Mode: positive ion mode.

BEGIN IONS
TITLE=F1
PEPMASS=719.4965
57.0338 7 C3H5O+
57.0700 14 C4H9+
59.0493 95 C3H7O+
73.0282 17 C3H5O2+
85.0646 11 C5H9O+
87.0438 25 C4H7O2+
87.0623 7
87.0803 8 C5H11O+
89.0596 100
101.0595 13 C5H9O2+
103.0753 29 C5H11O2+
133.0859 39
145.1227 8 C8H17O2+
147.1011 15 C7H15O3+
177.1117 19
191.1275 11 C9H19O4+
205.1431 7 C10H21O4+
577.5223 8
END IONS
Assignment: Tentative composition C37H72N2O9P+. This ion alone may not settle the call. Estimated probability 0.83. RT = 8.9 min

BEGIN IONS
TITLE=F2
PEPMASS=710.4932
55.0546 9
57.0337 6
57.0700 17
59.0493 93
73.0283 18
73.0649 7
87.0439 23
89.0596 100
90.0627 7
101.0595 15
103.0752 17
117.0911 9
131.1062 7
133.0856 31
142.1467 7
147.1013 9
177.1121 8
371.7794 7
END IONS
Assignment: Tentative formulas, best first: C38H68N3O9+, score 0.60. Top candidate: [M+H]+ of C38H67N3O9. Assuming C38H68N3O9+: main product ions: 147.1013 C7H15O3+, 131.1062 C7H15O2+, 117.0911 C6H13O2+, 103.0752 C5H11O2+, 101.0595 C5H9O2+, 87.0439 C4H7O2+, 73.0649 C4H9O+, 73.0283 C3H5O2+, 59.0493 C3H7O+, 57.0700 C4H9+, 57.0337 C3H5O+, 55.0546 C4H7+. RT = 8.9 min

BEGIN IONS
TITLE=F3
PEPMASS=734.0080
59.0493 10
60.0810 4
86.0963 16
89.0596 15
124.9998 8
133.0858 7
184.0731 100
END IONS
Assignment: By mass alone: 133.0858 C6H13O3+, 89.0596 C4H9O2+, 86.0963 C5H12N+, 59.0493 C3H7O+. Tentative formulas, best first: C26H17NNaO23+, score 0.14. RT = 9.1 min

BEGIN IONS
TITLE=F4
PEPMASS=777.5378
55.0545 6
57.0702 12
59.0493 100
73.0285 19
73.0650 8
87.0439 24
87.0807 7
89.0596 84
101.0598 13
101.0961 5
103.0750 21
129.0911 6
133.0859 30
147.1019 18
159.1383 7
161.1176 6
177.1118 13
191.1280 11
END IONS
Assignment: By mass alone: 161.1176 C8H17O3+, 159.1383 C9H19O2+, 147.1019 C7H15O3+, 133.0859 C6H13O3+, 129.0911 C7H13O2+, 103.0750 C5H11O2+, 101.0961 C6H13O+, 101.0598 C5H9O2+, 89.0596 C4H9O2+, 87.0807 C5H11O+, 87.0439 C4H7O2+, 73.0650 C4H9O+, 73.0285 C3H5O2+, 59.0493 C3H7O+, 57.0702 C4H9+, 55.0545 C4H7+. RT = 9.3 min

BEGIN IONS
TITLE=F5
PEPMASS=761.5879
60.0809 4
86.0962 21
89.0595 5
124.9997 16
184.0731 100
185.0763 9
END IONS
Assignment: Likely the lipid PC 34:1 (C42H82NO8P, [M+H]+). The selected precursor is its M+1 isotope peak. Estimated probability 0.87. RT = 9.4 min

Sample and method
Organism: Mus musculus
Acquired on: Q Exactive
Genotype: wild type
Material: blood serum
Extract: 70% methanol
Project: BAAT knockout mouse metabolome
Tags: Mouse, bile acid, BAAT
